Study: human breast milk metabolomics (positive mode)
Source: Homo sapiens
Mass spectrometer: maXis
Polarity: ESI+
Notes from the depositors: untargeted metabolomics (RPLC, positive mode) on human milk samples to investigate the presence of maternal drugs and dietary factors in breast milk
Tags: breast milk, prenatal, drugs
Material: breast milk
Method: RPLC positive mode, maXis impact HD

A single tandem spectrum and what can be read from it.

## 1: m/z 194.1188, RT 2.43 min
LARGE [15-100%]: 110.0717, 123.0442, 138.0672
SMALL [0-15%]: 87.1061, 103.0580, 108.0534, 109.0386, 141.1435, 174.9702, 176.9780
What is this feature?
Tentative composition C11H16NO2+. (p = 0.61).
Peaks:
- 123.0442: C7H7O2+ (loss of C4H9N)
